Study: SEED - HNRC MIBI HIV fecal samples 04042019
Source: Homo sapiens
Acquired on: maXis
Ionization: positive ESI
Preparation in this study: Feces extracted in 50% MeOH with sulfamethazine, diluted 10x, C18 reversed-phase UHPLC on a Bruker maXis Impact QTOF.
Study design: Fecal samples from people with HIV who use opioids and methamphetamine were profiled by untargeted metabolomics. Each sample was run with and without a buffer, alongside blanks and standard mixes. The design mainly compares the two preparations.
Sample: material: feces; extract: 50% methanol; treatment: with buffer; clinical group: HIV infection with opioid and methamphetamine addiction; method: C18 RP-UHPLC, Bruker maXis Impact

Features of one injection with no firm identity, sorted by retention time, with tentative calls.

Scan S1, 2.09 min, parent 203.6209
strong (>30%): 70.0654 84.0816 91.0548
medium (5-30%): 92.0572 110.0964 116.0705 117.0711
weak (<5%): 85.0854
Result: Unknown.

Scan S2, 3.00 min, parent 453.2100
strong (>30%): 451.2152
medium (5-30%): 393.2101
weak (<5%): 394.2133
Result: The ion is C18H38KO10+. This ion alone may not settle the call. Much of the strong signal is not assigned to this ion.

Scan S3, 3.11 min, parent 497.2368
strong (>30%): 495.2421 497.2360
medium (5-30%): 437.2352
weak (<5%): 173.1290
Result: Ion formula probably C20H42KO11+. This ion alone may not settle the call.

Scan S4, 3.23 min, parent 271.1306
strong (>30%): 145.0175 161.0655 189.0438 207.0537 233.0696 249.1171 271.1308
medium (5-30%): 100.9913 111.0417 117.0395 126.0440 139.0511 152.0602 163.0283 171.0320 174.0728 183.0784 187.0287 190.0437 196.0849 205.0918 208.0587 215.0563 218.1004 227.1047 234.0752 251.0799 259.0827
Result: Probably not a sample metabolite as such: calcium adduct ion, CaC9H24N2O3Na+.

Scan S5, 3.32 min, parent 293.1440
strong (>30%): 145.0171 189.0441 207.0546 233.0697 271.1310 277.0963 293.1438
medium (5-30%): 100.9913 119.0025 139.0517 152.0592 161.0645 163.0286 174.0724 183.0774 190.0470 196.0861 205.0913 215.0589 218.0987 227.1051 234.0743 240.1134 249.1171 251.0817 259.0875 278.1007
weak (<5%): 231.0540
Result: Probably not a sample metabolite as such: calcium adduct ion, CaC15H25O3+.

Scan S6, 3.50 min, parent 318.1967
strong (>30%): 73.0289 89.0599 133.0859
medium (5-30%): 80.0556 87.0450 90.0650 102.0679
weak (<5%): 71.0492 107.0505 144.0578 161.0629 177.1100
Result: By mass alone: 89.0599 C4H9O2+, 87.0450 C4H7O2+, 73.0289 C3H5O2+. Often a marker: 89.0599 (polyethylene glycol unit); isomers are possible.

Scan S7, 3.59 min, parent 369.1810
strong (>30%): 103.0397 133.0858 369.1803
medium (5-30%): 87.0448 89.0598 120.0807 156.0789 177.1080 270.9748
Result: Likely formula C21H24N2O4 ([M+H]+, ion C21H25N2O4+).
Peak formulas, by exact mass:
87.0448 C4H7O2+
103.0397 C4H7O3+
120.0807 C8H10N+
369.1803 precursor

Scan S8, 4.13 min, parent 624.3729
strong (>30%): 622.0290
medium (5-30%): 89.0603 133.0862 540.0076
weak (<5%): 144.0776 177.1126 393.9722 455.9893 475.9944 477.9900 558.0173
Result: By mass alone: 89.0603 C4H9O2+.

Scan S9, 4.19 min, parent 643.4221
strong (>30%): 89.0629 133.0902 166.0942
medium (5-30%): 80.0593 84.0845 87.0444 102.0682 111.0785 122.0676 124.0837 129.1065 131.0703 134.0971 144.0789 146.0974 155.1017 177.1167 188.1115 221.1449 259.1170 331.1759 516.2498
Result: By mass alone: 146.0974 C10H12N+, 134.0971 C9H12N+, 87.0444 C4H7O2+.

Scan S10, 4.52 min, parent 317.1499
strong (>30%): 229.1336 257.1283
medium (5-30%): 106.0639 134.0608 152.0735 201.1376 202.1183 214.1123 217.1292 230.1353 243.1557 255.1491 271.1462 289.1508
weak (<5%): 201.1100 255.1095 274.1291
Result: Ion formula probably C17H21N2O4+. The call may need more than this one scan.
Peak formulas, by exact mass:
134.0608 C8H8NO+
229.1336 C14H17N2O+ (loss of C3H4O3)
255.1491 C16H19N2O+ (loss of CH2O3)
257.1283 C15H17N2O2+ (loss of C2H4O2)

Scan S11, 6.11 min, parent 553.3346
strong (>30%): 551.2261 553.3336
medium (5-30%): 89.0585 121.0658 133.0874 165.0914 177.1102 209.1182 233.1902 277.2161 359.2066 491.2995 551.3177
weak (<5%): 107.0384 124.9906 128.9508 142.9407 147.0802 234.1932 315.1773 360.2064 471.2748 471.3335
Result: Ion formula probably C28H50NaO9+. This ion alone may not settle the call.

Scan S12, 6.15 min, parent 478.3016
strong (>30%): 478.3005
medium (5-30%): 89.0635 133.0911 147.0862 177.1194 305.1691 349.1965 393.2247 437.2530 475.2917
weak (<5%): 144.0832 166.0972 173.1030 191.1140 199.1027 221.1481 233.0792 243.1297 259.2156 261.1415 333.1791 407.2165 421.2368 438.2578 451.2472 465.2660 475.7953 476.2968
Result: By mass alone: 173.1030 C6H13N4O2+, 166.0972 C8H12N3O+.

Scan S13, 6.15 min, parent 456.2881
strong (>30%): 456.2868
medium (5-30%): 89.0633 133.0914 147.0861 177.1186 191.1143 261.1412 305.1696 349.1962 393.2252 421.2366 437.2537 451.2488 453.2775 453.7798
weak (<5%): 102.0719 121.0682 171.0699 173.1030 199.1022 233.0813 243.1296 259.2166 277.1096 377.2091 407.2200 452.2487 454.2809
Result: By mass alone: 173.1030 C6H13N4O2+.

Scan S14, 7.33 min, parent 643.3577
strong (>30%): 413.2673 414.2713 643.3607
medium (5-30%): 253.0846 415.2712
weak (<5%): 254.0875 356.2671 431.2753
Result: Likely formula C38H52O7 ([M+Na]+, ion C38H52NaO7+).
Peak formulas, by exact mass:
253.0846 C14H14NaO3+
413.2673 C24H38NaO4+
643.3607 precursor

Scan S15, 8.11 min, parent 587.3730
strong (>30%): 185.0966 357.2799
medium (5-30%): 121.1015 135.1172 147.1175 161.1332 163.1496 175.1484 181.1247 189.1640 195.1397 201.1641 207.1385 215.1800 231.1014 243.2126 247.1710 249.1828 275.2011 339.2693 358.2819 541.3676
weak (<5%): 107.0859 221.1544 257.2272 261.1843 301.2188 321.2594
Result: Ion formula probably C38H51O5+. This ion alone may not settle the call.
Peak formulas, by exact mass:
107.0859 C8H11+
121.1015 C9H13+
135.1172 C10H15+
147.1175 C11H15+
161.1332 C12H17+
175.1484 C13H19+
185.0966 C13H13O+
189.1640 C14H21+
201.1641 C15H21+
207.1385 C13H19O2+
215.1800 C16H23+
221.1544 C14H21O2+
231.1014 C14H15O3+
247.1710 C16H23O2+
257.2272 C19H29+
261.1843 C17H25O2+
275.2011 C18H27O2+
321.2594 C24H33+
339.2693 C24H35O+
357.2799 C24H37O2+
541.3676 C37H49O3+ (loss of CH2O2)

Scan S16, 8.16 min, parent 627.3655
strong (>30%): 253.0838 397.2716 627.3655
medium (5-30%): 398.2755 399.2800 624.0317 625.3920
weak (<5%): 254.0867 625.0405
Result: Ion formula probably C38H52NaO6+.
Peak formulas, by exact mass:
253.0838 C14H14NaO3+
397.2716 C24H38NaO3+
627.3655 precursor

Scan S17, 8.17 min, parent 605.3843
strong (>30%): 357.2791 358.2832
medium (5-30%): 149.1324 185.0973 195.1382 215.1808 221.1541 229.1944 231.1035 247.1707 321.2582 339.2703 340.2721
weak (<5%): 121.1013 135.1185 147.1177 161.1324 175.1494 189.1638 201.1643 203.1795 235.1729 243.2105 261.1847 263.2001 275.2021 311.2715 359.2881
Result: Likely formula C38H52O6 ([M+H]+, ion C38H53O6+).
Ranked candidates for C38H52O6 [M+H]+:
COc1ccc2cc(C(C)C(=O)OC3CCC4(C)C(CCC5C4CC(O)C4(C)C(C(C)CCC(=O)O)CCC54)C3)ccc2c1 (in silico) 0.17
none of these 0.83
Peak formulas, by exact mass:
149.1324 C11H17+
161.1324 C12H17+
185.0973 C13H13O+
195.1382 C12H19O2+
215.1808 C16H23+
221.1541 C14H21O2+
243.2105 C18H27+
247.1707 C16H23O2+
261.1847 C17H25O2+
275.2021 C18H27O2+
321.2582 C24H33+
339.2703 C24H35O+
357.2791 C24H37O2+

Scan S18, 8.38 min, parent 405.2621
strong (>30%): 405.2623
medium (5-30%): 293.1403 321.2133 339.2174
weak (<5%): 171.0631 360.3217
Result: Ion formula probably C22H38NaO5+.

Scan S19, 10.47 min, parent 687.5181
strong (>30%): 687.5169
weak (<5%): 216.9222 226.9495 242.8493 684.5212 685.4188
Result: Likely inorganic or metal-containing ion.
